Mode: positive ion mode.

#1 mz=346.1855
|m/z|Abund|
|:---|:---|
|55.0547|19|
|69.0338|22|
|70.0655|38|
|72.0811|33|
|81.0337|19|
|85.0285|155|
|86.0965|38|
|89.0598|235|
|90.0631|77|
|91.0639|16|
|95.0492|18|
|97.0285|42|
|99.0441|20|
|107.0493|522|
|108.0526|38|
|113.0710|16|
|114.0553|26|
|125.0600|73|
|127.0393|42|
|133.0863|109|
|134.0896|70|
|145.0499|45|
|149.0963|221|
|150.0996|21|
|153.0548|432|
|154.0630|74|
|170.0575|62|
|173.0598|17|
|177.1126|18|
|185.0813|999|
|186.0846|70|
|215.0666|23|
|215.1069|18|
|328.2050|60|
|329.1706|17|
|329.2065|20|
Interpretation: Likely CC(O)CCc1ccc(OC2OC(CO)C(O)C(O)C2O)cc1 or a close isomer (C16H24O7, [M+NH4]+). Observed at 2.2 min.
Peak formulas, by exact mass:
185.0813 C9H13O4+
153.0548 C8H9O3+
149.0963 C10H13O+
145.0499 C6H9O4+
133.0863 C6H13O3+
127.0393 C6H7O3+
125.0600 C7H9O2+
107.0493 C7H7O+
97.0285 C5H5O2+
89.0598 C4H9O2+
85.0285 C4H5O2+
Ranked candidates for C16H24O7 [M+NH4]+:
Rhododendrin, CC(CCc1ccc(O)cc1)OC1OC(CO)C(O)C(O)C1O (30%)
CC(O)CCc1ccc(OC2OC(CO)C(O)C(O)C2O)cc1 (14%)
none of these (56%)

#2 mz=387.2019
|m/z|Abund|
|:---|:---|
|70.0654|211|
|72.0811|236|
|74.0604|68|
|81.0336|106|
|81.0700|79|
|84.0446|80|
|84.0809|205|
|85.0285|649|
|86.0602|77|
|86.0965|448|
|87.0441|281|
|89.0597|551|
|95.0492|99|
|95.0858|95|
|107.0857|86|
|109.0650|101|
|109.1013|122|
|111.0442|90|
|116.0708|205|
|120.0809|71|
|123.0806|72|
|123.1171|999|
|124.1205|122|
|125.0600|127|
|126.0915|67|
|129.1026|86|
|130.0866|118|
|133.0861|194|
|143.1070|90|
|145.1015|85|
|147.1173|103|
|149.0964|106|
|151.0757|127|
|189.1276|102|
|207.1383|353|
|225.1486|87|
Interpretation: Losses from the precursor: C6H12O6 to 207.1383. Fragments with one fitting formula: 151.0757 C9H11O2+, 149.0964 C10H13O+, 147.1173 C11H15+, 145.1015 C11H13+, 143.1070 C8H15O2+, 133.0861 C6H13O3+, 130.0866 C6H12NO2+, 129.1026 C6H13N2O+, 126.0915 C7H12NO+, 125.0600 C7H9O2+, 123.1171 C9H15+, 123.0806 C8H11O+, 120.0809 C8H10N+, 116.0708 C5H10NO2+, 111.0442 C6H7O2+, 109.1013 C8H13+, 109.0650 C7H9O+, 107.0857 C8H11+, 95.0858 C7H11+, 95.0492 C6H7O+, 89.0597 C4H9O2+, 87.0441 C4H7O2+, 86.0965 C5H12N+, 86.0602 C4H8NO+, 85.0285 C4H5O2+, 84.0809 C5H10N+, 84.0446 C4H6NO+, 81.0700 C6H9+, 81.0336 C5H5O+, 74.0604 C3H8NO+, 72.0811 C4H10N+, 70.0654 C4H8N+. Possible markers: 133.0861 (polyethylene glycol unit), 89.0597 (polyethylene glycol unit), 86.0965 (leucine or isoleucine immonium). Observed at 2.3 min.

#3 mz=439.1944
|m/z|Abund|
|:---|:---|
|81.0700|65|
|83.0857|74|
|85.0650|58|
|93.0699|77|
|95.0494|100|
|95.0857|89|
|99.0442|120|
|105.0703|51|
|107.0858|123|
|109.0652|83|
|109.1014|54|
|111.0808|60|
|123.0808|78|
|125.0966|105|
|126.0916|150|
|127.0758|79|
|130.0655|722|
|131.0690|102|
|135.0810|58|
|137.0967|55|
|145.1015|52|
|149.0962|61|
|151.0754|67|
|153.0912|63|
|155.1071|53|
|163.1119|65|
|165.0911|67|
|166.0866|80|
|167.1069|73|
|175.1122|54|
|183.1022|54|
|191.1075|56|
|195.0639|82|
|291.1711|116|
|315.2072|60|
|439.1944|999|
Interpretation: The ion is C20H32NaO9+. Another ion of the same compound would help confirm this. Observed at 3.7 min.

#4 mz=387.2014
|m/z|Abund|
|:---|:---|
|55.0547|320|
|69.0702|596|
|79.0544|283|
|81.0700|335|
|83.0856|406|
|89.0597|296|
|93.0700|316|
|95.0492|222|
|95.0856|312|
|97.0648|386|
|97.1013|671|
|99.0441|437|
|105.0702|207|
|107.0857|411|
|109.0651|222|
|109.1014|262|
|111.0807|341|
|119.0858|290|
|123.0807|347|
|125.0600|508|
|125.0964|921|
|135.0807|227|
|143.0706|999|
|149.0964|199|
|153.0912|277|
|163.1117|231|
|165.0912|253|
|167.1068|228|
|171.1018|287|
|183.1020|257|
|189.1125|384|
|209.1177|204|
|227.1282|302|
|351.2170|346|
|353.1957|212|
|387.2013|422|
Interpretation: Best ion formula, uncertain: C19H31O8+. The call may need more than this one scan. Observed at 3.7 min.
Peak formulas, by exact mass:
387.2013 precursor
227.1282 C12H19O4+
209.1177 C12H17O3+
189.1125 C9H17O4+
183.1020 C10H15O3+
171.1018 C9H15O3+
167.1068 C10H15O2+
165.0912 C10H13O2+
163.1117 C11H15O+
153.0912 C9H13O2+
149.0964 C10H13O+
143.0706 C7H11O3+
135.0807 C9H11O+
125.0964 C8H13O+
125.0600 C7H9O2+
123.0807 C8H11O+
119.0858 C9H11+
111.0807 C7H11O+
109.1014 C8H13+
109.0651 C7H9O+
107.0857 C8H11+
105.0702 C8H9+
99.0441 C5H7O2+
97.1013 C7H13+
97.0648 C6H9O+
95.0856 C7H11+
95.0492 C6H7O+
93.0700 C7H9+
89.0597 C4H9O2+
83.0856 C6H11+
81.0700 C6H9+
79.0544 C6H7+
69.0702 C5H9+
55.0547 C4H7+

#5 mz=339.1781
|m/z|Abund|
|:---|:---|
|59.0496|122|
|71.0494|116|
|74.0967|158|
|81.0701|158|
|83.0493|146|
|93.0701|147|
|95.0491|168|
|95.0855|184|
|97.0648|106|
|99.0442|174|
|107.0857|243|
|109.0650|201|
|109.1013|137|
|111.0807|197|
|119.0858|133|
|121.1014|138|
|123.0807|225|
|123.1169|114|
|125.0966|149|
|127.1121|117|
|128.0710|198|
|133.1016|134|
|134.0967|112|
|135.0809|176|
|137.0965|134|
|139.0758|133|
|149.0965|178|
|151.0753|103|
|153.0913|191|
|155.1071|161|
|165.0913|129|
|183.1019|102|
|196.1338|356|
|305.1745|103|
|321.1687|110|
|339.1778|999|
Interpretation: Best ion formula, uncertain: C16H28NaO6+. Another ion of the same compound would help confirm this. Observed at 3.6 min.
Peak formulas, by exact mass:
339.1778 precursor
183.1019 C10H15O3+
165.0913 C10H13O2+
155.1071 C9H15O2+
153.0913 C9H13O2+
151.0753 C9H11O2+
149.0965 C10H13O+
139.0758 C8H11O2+
137.0965 C9H13O+
135.0809 C9H11O+
133.1016 C10H13+
127.1121 C8H15O+
125.0966 C8H13O+
123.1169 C9H15+
123.0807 C8H11O+
121.1014 C9H13+
119.0858 C9H11+
111.0807 C7H11O+
109.1013 C8H13+
109.0650 C7H9O+
107.0857 C8H11+
99.0442 C5H7O2+
97.0648 C6H9O+
95.0855 C7H11+
95.0491 C6H7O+
93.0701 C7H9+
83.0493 C5H7O+
81.0701 C6H9+
71.0494 C4H7O+
59.0496 C3H7O+

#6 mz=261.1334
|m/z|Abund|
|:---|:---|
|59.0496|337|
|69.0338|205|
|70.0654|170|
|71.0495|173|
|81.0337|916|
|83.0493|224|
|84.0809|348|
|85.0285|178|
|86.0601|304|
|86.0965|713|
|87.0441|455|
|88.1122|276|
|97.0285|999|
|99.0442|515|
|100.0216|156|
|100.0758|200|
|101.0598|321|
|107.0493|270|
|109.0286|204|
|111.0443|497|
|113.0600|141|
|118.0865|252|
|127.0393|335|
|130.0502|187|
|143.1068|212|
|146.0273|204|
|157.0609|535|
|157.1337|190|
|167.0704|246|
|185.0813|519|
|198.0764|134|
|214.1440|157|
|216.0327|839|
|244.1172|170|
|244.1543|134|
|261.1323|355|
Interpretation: Fragments with one fitting formula: 157.1337 C8H17N2O+, 143.1068 C8H15O2+, 127.0393 C6H7O3+, 118.0865 C5H12NO2+, 113.0600 C6H9O2+, 111.0443 C6H7O2+, 101.0598 C5H9O2+, 100.0758 C5H10NO+, 99.0442 C5H7O2+, 97.0285 C5H5O2+, 88.1122 C5H14N+, 87.0441 C4H7O2+, 86.0965 C5H12N+, 86.0601 C4H8NO+, 85.0285 C4H5O2+, 84.0809 C5H10N+, 83.0493 C5H7O+, 81.0337 C5H5O+, 71.0495 C4H7O+, 70.0654 C4H8N+, 69.0338 C4H5O+, 59.0496 C3H7O+. Possible markers: 86.0965 (leucine or isoleucine immonium), 84.0809 (lysine or pipecolate immonium), 70.0654 (proline immonium). Observed at 0.5 min.

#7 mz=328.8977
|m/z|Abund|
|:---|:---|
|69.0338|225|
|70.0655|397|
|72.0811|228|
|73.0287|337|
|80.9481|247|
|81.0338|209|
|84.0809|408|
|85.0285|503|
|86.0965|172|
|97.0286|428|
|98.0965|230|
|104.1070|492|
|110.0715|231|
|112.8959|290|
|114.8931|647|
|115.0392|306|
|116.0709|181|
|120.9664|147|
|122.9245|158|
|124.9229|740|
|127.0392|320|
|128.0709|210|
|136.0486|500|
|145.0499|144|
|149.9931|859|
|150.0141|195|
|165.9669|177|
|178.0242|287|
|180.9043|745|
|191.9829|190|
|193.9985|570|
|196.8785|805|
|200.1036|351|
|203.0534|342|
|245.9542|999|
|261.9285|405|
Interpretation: Fragments with one fitting formula: 128.0709 C6H10NO2+, 127.0392 C6H7O3+, 116.0709 C5H10NO2+, 115.0392 C5H7O3+, 110.0715 C5H8N3+, 104.1070 C5H14NO+, 98.0965 C6H12N+, 97.0286 C5H5O2+, 86.0965 C5H12N+, 85.0285 C4H5O2+, 84.0809 C5H10N+, 81.0338 C5H5O+, 73.0287 C3H5O2+, 72.0811 C4H10N+, 70.0655 C4H8N+, 69.0338 C4H5O+. Possible markers: 110.0715 (histidine immonium), 104.1070 (choline), 86.0965 (leucine or isoleucine immonium). Observed at 0.2 min.

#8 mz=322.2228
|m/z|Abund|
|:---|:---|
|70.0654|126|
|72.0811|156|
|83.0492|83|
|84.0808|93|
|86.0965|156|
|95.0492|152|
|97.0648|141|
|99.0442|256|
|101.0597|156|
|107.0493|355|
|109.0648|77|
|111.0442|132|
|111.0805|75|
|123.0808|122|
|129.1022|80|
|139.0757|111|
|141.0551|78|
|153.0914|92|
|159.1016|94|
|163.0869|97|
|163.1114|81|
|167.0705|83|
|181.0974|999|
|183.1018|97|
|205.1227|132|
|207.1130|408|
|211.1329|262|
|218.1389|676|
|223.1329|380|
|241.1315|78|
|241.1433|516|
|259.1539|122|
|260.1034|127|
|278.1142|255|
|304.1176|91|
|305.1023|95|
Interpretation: Fragments with one fitting formula: 159.1016 C8H15O3+, 129.1022 C6H13N2O+, 111.0805 C7H11O+, 111.0442 C6H7O2+, 109.0648 C7H9O+, 107.0493 C7H7O+, 101.0597 C5H9O2+, 99.0442 C5H7O2+, 97.0648 C6H9O+, 95.0492 C6H7O+, 86.0965 C5H12N+, 84.0808 C5H10N+, 83.0492 C5H7O+, 72.0811 C4H10N+, 70.0654 C4H8N+. Possible markers: 86.0965 (leucine or isoleucine immonium). Observed at 1.9 min.

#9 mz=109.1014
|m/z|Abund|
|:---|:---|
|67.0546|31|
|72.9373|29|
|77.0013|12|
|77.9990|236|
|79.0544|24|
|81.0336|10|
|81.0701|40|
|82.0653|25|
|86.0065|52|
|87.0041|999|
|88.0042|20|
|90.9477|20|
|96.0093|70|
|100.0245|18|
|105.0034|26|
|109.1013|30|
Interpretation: The ion is C8H13+. Possibly formed in the source. Some main peaks are unassigned, so the spectrum may be mixed. Observed at 1.7 min.

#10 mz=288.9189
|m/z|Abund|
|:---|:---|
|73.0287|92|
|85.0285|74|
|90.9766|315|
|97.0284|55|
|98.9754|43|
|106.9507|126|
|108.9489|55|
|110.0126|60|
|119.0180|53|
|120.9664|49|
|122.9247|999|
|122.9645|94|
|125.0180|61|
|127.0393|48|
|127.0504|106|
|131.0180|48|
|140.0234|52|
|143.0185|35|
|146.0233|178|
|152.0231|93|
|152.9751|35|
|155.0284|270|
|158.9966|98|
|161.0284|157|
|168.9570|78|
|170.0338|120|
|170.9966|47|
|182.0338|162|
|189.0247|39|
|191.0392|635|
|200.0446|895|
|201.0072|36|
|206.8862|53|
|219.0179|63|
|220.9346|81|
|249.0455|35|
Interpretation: Fragments with one fitting formula: 85.0285 C4H5O2+, 73.0287 C3H5O2+. Observed at 0.2 min.

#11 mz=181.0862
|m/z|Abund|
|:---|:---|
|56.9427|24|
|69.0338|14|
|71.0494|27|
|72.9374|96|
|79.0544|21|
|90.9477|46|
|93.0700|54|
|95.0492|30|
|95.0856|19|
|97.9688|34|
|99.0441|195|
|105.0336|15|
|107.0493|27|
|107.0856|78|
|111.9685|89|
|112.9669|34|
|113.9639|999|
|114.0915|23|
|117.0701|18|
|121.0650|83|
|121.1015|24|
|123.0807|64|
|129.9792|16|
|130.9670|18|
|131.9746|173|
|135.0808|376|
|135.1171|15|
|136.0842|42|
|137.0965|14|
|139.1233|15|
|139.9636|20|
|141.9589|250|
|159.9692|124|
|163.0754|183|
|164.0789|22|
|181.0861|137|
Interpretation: The ion is C10H13O3+. Some main peaks are unassigned, so the spectrum may be mixed. Observed at 3.7 min.

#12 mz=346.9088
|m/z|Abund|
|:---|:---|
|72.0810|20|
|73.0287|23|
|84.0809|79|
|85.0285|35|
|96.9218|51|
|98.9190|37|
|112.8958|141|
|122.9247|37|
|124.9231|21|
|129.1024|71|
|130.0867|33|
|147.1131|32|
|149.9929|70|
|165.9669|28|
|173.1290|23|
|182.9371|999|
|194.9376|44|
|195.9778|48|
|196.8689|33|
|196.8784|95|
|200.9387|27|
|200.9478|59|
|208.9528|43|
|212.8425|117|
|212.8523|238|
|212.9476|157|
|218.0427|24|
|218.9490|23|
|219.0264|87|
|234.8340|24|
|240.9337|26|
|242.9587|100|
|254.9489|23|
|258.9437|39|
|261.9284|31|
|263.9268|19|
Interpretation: Likely inorganic or metal-containing ion. Observed at 0.2 min.

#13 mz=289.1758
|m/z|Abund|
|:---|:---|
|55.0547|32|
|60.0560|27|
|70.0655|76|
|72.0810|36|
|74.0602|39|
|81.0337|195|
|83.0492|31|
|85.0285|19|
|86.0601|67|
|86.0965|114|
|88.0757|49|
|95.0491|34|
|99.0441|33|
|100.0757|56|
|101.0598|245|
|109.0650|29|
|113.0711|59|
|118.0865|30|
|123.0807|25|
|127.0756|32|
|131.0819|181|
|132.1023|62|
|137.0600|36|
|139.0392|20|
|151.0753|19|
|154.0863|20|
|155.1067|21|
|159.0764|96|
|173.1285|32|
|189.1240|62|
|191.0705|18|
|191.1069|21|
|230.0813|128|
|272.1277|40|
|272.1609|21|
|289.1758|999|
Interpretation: Best ion formula, uncertain: C13H25N2O5+. Observed at 0.7 min.
Peak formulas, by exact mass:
289.1758 precursor
191.1069 C12H15O2+ (loss of CH10N2O3)
189.1240 C8H17N2O3+
173.1285 C8H17N2O2+
159.0764 C6H11N2O3+
155.1067 C9H15O2+
154.0863 C8H12NO2+
151.0753 C9H11O2+
139.0392 C7H7O3+
137.0600 C8H9O2+
132.1023 C6H14NO2+
131.0819 C5H11N2O2+
127.0756 C7H11O2+
123.0807 C8H11O+
118.0865 C5H12NO2+
113.0711 C5H9N2O+
109.0650 C7H9O+
101.0598 C5H9O2+
100.0757 C5H10NO+
99.0441 C5H7O2+
95.0491 C6H7O+
88.0757 C4H10NO+
86.0965 C5H12N+
86.0601 C4H8NO+
85.0285 C4H5O2+
83.0492 C5H7O+
81.0337 C5H5O+
74.0602 C3H8NO+
72.0810 C4H10N+
70.0655 C4H8N+
55.0547 C4H7+

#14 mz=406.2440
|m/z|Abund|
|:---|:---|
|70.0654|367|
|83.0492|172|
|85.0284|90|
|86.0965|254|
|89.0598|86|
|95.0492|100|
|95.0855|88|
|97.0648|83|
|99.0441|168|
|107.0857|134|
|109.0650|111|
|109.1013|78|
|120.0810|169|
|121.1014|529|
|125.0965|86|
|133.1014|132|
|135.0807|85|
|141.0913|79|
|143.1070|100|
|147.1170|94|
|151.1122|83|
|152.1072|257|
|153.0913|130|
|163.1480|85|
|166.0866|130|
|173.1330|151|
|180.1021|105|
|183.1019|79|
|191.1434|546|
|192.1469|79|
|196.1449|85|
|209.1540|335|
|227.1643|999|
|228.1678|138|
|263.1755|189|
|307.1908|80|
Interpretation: Best ion formula, uncertain: C19H36NO8+. The call may need more than this one scan. Observed at 2.7 min.
Peak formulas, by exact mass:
307.1908 C18H27O4+ (loss of CH9NO4)
227.1643 C13H23O3+
209.1540 C13H21O2+
191.1434 C13H19O+
183.1019 C10H15O3+
180.1021 C10H14NO2+
173.1330 C13H17+
166.0866 C9H12NO2+
163.1480 C12H19+
153.0913 C9H13O2+
152.1072 C9H14NO+
151.1122 C10H15O+
147.1170 C11H15+
143.1070 C8H15O2+
141.0913 C8H13O2+
135.0807 C9H11O+
133.1014 C10H13+
125.0965 C8H13O+
121.1014 C9H13+
109.1013 C8H13+
109.0650 C7H9O+
107.0857 C8H11+
99.0441 C5H7O2+
97.0648 C6H9O+
95.0855 C7H11+
95.0492 C6H7O+
89.0598 C4H9O2+
85.0284 C4H5O2+
83.0492 C5H7O+

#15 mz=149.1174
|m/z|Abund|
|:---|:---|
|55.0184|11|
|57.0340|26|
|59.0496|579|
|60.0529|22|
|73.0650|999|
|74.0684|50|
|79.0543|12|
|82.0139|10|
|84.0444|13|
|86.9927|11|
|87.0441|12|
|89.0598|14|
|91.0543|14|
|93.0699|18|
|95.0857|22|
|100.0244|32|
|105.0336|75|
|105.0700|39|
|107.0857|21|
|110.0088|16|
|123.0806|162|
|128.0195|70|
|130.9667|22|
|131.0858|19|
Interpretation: Likely formula C7H16O3 ([M+H]+, ion C7H17O3+). This scan alone may not settle the call. Observed at 1.7 min.
Peak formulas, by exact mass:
73.0650 C4H9O+ (loss of C3H8O2)
59.0496 C3H7O+ (loss of C4H10O2)

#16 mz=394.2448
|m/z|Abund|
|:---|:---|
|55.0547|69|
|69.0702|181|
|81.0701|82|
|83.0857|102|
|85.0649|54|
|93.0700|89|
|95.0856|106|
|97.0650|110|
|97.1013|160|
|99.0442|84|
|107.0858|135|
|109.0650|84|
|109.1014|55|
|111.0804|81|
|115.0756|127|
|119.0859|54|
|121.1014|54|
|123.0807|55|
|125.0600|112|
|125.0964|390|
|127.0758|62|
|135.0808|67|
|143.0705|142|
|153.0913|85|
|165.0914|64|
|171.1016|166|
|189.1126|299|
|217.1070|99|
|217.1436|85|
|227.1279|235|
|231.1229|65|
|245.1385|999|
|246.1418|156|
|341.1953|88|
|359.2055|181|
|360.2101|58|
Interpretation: Best ion formula, uncertain: C18H36NO8+. Another ion of the same compound would help confirm this. Observed at 3.5 min.
Peak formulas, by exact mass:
245.1385 C12H21O5+
231.1229 C11H19O5+
217.1436 C11H21O4+
217.1070 C10H17O5+
189.1126 C9H17O4+
171.1016 C9H15O3+
165.0914 C10H13O2+
153.0913 C9H13O2+
143.0705 C7H11O3+
135.0808 C9H11O+
127.0758 C7H11O2+
125.0964 C8H13O+
125.0600 C7H9O2+
123.0807 C8H11O+
121.1014 C9H13+
119.0859 C9H11+
115.0756 C6H11O2+
111.0804 C7H11O+
109.1014 C8H13+
109.0650 C7H9O+
107.0858 C8H11+
99.0442 C5H7O2+
97.1013 C7H13+
97.0650 C6H9O+
95.0856 C7H11+
93.0700 C7H9+
85.0649 C5H9O+
83.0857 C6H11+
81.0701 C6H9+
69.0702 C5H9+
55.0547 C4H7+

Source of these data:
Source: Homo sapiens
Mass spectrometer: Q Exactive
Study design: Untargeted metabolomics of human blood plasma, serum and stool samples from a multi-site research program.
Data set: U19 BEAM-Wake Forest Metabolomic Samples
